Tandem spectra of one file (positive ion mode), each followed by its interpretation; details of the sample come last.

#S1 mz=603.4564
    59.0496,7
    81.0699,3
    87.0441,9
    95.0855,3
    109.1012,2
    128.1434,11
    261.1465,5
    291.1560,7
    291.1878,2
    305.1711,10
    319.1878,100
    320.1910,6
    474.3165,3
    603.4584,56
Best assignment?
C35H64NaO6+; most likely C35H64O6 as [M+Na]+. No structure assigned. Class: Fatty Acyls. Retention 427 s.
Peak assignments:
- m/z 59.0496 C3H7O+
- m/z 87.0441 C4H7O2+
- m/z 261.1465 C14H22NaO3+
- m/z 291.1560 C15H24NaO4+
- m/z 305.1711 C16H26NaO4+
- m/z 319.1878 C17H28NaO4+
- m/z 603.4584 C35H64NaO6+ (precursor)

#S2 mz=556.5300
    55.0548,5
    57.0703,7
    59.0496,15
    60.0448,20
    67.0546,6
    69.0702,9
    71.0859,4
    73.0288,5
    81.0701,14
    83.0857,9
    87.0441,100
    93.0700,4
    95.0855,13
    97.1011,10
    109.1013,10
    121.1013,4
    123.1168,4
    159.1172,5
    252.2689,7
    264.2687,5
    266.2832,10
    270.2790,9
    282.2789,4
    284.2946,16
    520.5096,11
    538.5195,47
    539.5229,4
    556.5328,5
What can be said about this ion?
C34H70NO4+; most likely C34H69NO4 as [M+H]+. No structure assigned. Retention 428 s.
Peak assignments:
- m/z 55.0548 C4H7+
- m/z 57.0703 C4H9+
- m/z 59.0496 C3H7O+
- m/z 60.0448 C2H6NO+
- m/z 67.0546 C5H7+
- m/z 69.0702 C5H9+
- m/z 71.0859 C5H11+
- m/z 73.0288 C3H5O2+
- m/z 81.0701 C6H9+
- m/z 83.0857 C6H11+
- m/z 87.0441 C4H7O2+
- m/z 93.0700 C7H9+
- m/z 95.0855 C7H11+
- m/z 97.1011 C7H13+
- m/z 109.1013 C8H13+
- m/z 123.1168 C9H15+
- m/z 159.1172 C12H15+
- m/z 252.2689 C17H34N+
- m/z 264.2687 C18H34N+
- m/z 266.2832 C18H36N+
- m/z 270.2790 C17H36NO+
- m/z 282.2789 C18H36NO+
- m/z 284.2946 C18H38NO+
- m/z 520.5096 C34H66NO2+
- m/z 538.5195 C34H68NO3+
- m/z 556.5328 C34H70NO4+ (precursor)

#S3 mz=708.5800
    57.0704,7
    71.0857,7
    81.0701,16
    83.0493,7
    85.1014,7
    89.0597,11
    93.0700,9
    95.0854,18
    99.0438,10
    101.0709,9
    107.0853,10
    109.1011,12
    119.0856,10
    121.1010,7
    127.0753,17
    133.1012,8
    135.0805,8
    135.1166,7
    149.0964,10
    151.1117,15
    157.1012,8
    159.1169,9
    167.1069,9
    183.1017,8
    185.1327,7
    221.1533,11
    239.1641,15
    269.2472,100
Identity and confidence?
Small ions: 159.1169 C12H15+, 157.1012 C12H13+, 149.0964 C10H13O+, 135.1166 C10H15+, 119.0856 C9H11+, 109.1011 C8H13+, 107.0853 C8H11+, 101.0709 C4H9N2O+, 95.0854 C7H11+, 93.0700 C7H9+, 89.0597 C4H9O2+, 85.1014 C6H13+, 83.0493 C5H7O+, 81.0701 C6H9+, 71.0857 C5H11+, 57.0704 C4H9+. Candidate ion formulas, none certain: C42H78NO7+, score 0.31. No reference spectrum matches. Retention 428 s.

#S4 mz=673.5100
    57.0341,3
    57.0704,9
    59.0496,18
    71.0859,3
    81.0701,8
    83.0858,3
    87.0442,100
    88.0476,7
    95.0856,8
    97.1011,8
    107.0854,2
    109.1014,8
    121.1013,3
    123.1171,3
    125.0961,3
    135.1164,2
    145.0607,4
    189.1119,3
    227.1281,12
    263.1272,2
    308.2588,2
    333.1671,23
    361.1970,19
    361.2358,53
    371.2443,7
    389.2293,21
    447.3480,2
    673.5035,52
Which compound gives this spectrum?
Small ions: 109.1014 C8H13+, 97.1011 C7H13+, 95.0856 C7H11+, 87.0442 C4H7O2+, 81.0701 C6H9+, 59.0496 C3H7O+, 57.0704 C4H9+. Formula: undetermined. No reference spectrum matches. Retention 428 s.

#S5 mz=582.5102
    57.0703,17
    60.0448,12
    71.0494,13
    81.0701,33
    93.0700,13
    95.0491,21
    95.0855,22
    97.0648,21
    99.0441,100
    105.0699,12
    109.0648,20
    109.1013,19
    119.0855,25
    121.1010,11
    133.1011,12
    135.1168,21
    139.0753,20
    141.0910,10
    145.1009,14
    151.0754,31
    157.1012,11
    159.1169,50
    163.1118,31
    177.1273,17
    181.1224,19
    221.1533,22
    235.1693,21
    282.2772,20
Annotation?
Candidate ion formulas, none certain: C35H68NO5+, score 0.81. If C35H68NO5+: assigned ions: 235.1693 C15H23O2+, 221.1533 C14H21O2+, 181.1224 C11H17O2+, 177.1273 C12H17O+, 163.1118 C11H15O+, 159.1169 C12H15+, 157.1012 C12H13+, 151.0754 C9H11O2+, 145.1009 C11H13+, 141.0910 C8H13O2+, 139.0753 C8H11O2+, 135.1168 C10H15+, 119.0855 C9H11+, 109.1013 C8H13+, 109.0648 C7H9O+, 105.0699 C8H9+, 99.0441 C5H7O2+, 97.0648 C6H9O+, 95.0855 C7H11+, 95.0491 C6H7O+, 93.0700 C7H9+, 81.0701 C6H9+, 71.0494 C4H7O+, 57.0703 C4H9+. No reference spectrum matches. Retention 429 s.

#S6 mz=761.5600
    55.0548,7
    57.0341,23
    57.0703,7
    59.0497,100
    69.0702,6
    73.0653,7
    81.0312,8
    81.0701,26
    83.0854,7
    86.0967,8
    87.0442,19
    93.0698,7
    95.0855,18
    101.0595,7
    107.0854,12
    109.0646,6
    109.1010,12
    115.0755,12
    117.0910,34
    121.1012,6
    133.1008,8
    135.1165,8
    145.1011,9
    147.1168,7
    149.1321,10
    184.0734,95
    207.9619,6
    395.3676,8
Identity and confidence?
Small ions: 149.1321 C11H17+, 147.1168 C11H15+, 145.1011 C11H13+, 135.1165 C10H15+, 115.0755 C6H11O2+, 109.1010 C8H13+, 107.0854 C8H11+, 95.0855 C7H11+, 93.0698 C7H9+, 87.0442 C4H7O2+, 86.0967 C5H12N+, 83.0854 C6H11+, 81.0701 C6H9+, 73.0653 C4H9O+, 69.0702 C5H9+, 59.0497 C3H7O+, 57.0703 C4H9+, 57.0341 C3H5O+, 55.0548 C4H7+. Formula: undetermined. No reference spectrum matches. Retention 429 s.

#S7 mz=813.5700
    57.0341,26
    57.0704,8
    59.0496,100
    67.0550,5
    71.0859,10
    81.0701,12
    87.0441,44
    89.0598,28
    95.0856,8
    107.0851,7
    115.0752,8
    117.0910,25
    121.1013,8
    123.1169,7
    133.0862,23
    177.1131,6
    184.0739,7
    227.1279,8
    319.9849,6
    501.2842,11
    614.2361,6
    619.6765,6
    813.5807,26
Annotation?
Small ions: 123.1169 C9H15+, 107.0851 C8H11+, 95.0856 C7H11+, 89.0598 C4H9O2+, 87.0441 C4H7O2+, 81.0701 C6H9+, 71.0859 C5H11+, 67.0550 C5H7+, 59.0496 C3H7O+, 57.0704 C4H9+, 57.0341 C3H5O+. Possible markers: 89.0598 (polyethylene glycol unit). Formula: undetermined. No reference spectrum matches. Retention 431 s.

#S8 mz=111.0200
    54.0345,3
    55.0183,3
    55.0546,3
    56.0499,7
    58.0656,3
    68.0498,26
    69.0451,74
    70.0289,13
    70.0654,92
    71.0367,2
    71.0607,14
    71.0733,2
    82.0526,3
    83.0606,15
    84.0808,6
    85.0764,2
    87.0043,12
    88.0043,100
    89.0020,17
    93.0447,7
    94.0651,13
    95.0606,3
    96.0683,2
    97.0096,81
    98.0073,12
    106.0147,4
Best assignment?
Formula: undetermined. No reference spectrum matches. Retention 431 s.

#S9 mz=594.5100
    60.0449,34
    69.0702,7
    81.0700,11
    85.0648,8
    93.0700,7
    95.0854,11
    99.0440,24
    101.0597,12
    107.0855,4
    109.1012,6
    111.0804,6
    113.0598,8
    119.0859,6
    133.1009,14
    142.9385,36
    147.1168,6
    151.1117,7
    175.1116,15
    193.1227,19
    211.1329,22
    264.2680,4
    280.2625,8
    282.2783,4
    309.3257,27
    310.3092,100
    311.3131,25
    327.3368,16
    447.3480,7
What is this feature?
Tentative composition C36H68NO5+. A better scan would help confirm this. Retention 431 s.
Peak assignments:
- m/z 69.0702 C5H9+
- m/z 81.0700 C6H9+
- m/z 85.0648 C5H9O+
- m/z 93.0700 C7H9+
- m/z 95.0854 C7H11+
- m/z 99.0440 C5H7O2+
- m/z 101.0597 C5H9O2+
- m/z 107.0855 C8H11+
- m/z 109.1012 C8H13+
- m/z 111.0804 C7H11O+
- m/z 113.0598 C6H9O2+
- m/z 119.0859 C9H11+
- m/z 147.1168 C11H15+
- m/z 151.1117 C10H15O+
- m/z 175.1116 C12H15O+
- m/z 193.1227 C12H17O2+
- m/z 211.1329 C12H19O3+
- m/z 280.2625 C18H34NO+
- m/z 282.2783 C18H36NO+
- m/z 310.3092 C20H40NO+

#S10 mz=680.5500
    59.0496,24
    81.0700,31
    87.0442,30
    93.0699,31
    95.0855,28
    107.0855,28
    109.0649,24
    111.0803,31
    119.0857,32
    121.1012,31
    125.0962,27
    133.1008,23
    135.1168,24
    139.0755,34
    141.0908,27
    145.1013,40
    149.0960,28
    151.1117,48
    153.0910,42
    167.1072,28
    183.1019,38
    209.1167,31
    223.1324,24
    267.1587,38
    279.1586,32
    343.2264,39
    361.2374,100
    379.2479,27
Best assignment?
Small ions: 145.1013 C11H13+, 135.1168 C10H15+, 119.0857 C9H11+, 107.0855 C8H11+, 95.0855 C7H11+, 93.0699 C7H9+, 87.0442 C4H7O2+, 81.0700 C6H9+, 59.0496 C3H7O+. Formula: undetermined. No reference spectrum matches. Retention 432 s.

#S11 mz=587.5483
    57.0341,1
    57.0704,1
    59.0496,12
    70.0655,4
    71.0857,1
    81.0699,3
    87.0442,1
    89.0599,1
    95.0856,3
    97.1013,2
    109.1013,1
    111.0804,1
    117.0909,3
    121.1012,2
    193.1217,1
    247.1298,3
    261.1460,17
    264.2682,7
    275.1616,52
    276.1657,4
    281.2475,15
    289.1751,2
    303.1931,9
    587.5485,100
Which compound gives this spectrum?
Tentative composition C36H72N2NaO2+. Another ion of the same compound would help confirm this. Retention 432 s.

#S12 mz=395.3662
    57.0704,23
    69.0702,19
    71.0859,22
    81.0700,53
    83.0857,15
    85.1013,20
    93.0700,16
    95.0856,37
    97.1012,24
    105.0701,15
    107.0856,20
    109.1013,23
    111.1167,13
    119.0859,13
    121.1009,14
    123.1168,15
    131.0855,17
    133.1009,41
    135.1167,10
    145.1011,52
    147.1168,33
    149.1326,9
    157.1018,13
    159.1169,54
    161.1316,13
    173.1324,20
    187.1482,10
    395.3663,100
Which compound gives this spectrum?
C29H47+; most likely C29H50O2 as [M+H-2H2O]+. No structure assigned. Class: Steroids and steroid derivatives. Retention 432 s.
Peak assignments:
- m/z 57.0704 C4H9+
- m/z 69.0702 C5H9+
- m/z 71.0859 C5H11+
- m/z 81.0700 C6H9+
- m/z 83.0857 C6H11+
- m/z 85.1013 C6H13+
- m/z 93.0700 C7H9+
- m/z 95.0856 C7H11+
- m/z 97.1012 C7H13+
- m/z 105.0701 C8H9+
- m/z 107.0856 C8H11+
- m/z 109.1013 C8H13+
- m/z 111.1167 C8H15+
- m/z 119.0859 C9H11+
- m/z 123.1168 C9H15+
- m/z 131.0855 C10H11+
- m/z 135.1167 C10H15+
- m/z 145.1011 C11H13+
- m/z 147.1168 C11H15+
- m/z 149.1326 C11H17+
- m/z 157.1018 C12H13+
- m/z 159.1169 C12H15+
- m/z 161.1316 C12H17+
- m/z 173.1324 C13H17+
- m/z 187.1482 C14H19+
- m/z 395.3663 C29H47+ (precursor)

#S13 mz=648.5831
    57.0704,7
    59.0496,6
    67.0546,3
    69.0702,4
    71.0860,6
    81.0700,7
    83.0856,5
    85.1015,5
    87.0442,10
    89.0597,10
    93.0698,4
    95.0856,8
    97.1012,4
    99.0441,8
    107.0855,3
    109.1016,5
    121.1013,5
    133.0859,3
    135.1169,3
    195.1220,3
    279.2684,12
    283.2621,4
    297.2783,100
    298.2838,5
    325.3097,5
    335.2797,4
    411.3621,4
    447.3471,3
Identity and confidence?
Small ions: 95.0856 C7H11+, 89.0597 C4H9O2+, 87.0442 C4H7O2+, 85.1015 C6H13+, 81.0700 C6H9+, 71.0860 C5H11+, 59.0496 C3H7O+, 57.0704 C4H9+. Formula: undetermined. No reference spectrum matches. Retention 433 s.

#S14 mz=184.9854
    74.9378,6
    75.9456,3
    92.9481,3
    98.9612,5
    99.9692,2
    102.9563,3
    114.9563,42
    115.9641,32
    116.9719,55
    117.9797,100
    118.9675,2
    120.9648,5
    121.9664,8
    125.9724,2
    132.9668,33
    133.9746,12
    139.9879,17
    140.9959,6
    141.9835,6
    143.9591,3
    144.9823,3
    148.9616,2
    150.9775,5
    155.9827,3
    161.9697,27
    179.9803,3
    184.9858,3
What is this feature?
Reads as inorganic or metal-containing ion. Retention 433 s.

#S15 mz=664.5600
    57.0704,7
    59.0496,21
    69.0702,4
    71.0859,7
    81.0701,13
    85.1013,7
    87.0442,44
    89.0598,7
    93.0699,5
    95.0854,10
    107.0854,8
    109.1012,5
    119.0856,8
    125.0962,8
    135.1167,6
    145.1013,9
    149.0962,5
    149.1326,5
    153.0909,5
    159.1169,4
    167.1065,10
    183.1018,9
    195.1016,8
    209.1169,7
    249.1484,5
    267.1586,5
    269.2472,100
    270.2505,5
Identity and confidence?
Small ions: 149.1326 C11H17+, 145.1013 C11H13+, 135.1167 C10H15+, 119.0856 C9H11+, 107.0854 C8H11+, 95.0854 C7H11+, 89.0598 C4H9O2+, 87.0442 C4H7O2+, 85.1013 C6H13+, 81.0701 C6H9+, 71.0859 C5H11+, 59.0496 C3H7O+, 57.0704 C4H9+. Formula: undetermined. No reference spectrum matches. Retention 434 s.

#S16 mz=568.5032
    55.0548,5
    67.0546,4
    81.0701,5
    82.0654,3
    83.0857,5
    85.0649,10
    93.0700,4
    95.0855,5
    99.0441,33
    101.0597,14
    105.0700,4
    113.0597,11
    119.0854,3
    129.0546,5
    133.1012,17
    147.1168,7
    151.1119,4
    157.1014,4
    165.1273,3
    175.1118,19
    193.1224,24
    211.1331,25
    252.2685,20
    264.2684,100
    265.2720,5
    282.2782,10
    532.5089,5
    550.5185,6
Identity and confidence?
Small ions: 147.1168 C11H15+, 95.0855 C7H11+, 85.0649 C5H9O+, 81.0701 C6H9+. Candidate ion formulas, none certain: C33H66N3O4+, score 0.08. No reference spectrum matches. Retention 434 s.

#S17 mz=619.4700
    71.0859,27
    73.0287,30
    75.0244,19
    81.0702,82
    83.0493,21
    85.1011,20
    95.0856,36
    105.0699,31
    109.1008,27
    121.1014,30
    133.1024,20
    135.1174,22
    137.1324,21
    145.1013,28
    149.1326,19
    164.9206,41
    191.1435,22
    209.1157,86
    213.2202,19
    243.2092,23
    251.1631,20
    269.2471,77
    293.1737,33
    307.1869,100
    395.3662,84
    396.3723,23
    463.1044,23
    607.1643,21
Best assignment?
Small ions: 149.1326 C11H17+, 145.1013 C11H13+, 137.1324 C10H17+, 135.1174 C10H15+, 109.1008 C8H13+, 105.0699 C8H9+, 95.0856 C7H11+, 85.1011 C6H13+, 83.0493 C5H7O+, 81.0702 C6H9+, 73.0287 C3H5O2+, 71.0859 C5H11+. Formula: undetermined. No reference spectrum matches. Retention 434 s.

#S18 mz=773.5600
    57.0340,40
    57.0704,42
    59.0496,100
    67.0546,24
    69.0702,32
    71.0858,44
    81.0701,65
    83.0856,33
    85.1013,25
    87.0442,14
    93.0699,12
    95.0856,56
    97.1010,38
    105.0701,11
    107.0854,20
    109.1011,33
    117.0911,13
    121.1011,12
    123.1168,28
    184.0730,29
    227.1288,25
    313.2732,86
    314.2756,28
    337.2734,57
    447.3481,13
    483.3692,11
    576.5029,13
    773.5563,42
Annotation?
C39H81O14+; most likely C39H80O14 as [M+H]+. No structure assigned. Class: Organooxygen compounds. A better scan would help confirm this. Retention 434 s.
Possible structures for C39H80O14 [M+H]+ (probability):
- CC(O)COC(C)COC(C)COC(C)COC(C)COC(C)COC(C)COC(C)COC(C)COC(C)COC(C)COC(C)COC(C)CO (42%)
- other (58%)
Peak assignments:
- m/z 57.0340 C3H5O+
- m/z 57.0704 C4H9+
- m/z 59.0496 C3H7O+
- m/z 67.0546 C5H7+
- m/z 69.0702 C5H9+
- m/z 71.0858 C5H11+
- m/z 81.0701 C6H9+
- m/z 83.0856 C6H11+
- m/z 85.1013 C6H13+
- m/z 87.0442 C4H7O2+
- m/z 93.0699 C7H9+
- m/z 95.0856 C7H11+
- m/z 97.1010 C7H13+
- m/z 105.0701 C8H9+
- m/z 107.0854 C8H11+
- m/z 109.1011 C8H13+
- m/z 117.0911 C6H13O2+
- m/z 123.1168 C9H15+
- m/z 184.0730 C9H12O4+•
- m/z 227.1288 C12H19O4+
- m/z 313.2732 C19H37O3+
- m/z 337.2734 C21H37O3+
- m/z 773.5563 C39H81O14+ (precursor)

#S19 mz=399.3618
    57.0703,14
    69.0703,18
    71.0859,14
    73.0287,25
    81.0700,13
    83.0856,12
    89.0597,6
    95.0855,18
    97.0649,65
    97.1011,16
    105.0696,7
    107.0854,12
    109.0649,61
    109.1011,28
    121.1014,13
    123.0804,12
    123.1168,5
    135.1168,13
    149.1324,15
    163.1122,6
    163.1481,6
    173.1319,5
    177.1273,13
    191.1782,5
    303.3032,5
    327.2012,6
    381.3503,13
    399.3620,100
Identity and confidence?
[M+H]+ of C28H46O; best candidate, uncertain: campest-4-en-3-one, CC(C)C(C)CCC(C)C1CCC2C3CCC4=CC(=O)CCC4(C)C3CCC12C. Class: Steroids and steroid derivatives. Retention 434 s.
Possible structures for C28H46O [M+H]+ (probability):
- campest-4-en-3-one, CC(C)C(C)CCC(C)C1CCC2C3CCC4=CC(=O)CCC4(C)C3CCC12C (65%)
- CCC(C)CCCC(C)C1CCC2C3CCC4=CC(=O)CCC4(C)C3CCC12C (3%)
- other (32%)
Peak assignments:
- m/z 57.0703 C4H9+
- m/z 69.0703 C5H9+
- m/z 71.0859 C5H11+
- m/z 81.0700 C6H9+
- m/z 83.0856 C6H11+
- m/z 95.0855 C7H11+
- m/z 97.0649 C6H9O+
- m/z 97.1011 C7H13+
- m/z 105.0696 C8H9+
- m/z 107.0854 C8H11+
- m/z 109.0649 C7H9O+
- m/z 109.1011 C8H13+
- m/z 123.0804 C8H11O+
- m/z 123.1168 C9H15+
- m/z 135.1168 C10H15+
- m/z 149.1324 C11H17+
- m/z 163.1122 C11H15O+
- m/z 163.1481 C12H19+
- m/z 173.1319 C13H17+
- m/z 177.1273 C12H17O+
- m/z 303.3032 C22H39+
- m/z 381.3503 C28H45+
- m/z 399.3620 C28H47O+ (precursor)

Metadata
Organism or sample type: Homo sapiens
MS platform: Q Exactive
Preparation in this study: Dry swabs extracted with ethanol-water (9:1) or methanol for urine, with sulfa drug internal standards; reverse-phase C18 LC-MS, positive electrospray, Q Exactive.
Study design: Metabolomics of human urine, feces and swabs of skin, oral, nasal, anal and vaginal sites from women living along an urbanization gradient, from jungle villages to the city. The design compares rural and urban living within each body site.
Clinical group: healthy
Extract: ethanol-water (9:1)
Material: anal region
Method: C18 positive ESI, Q Exactive
Title: Amerindians UrbanizationGradient
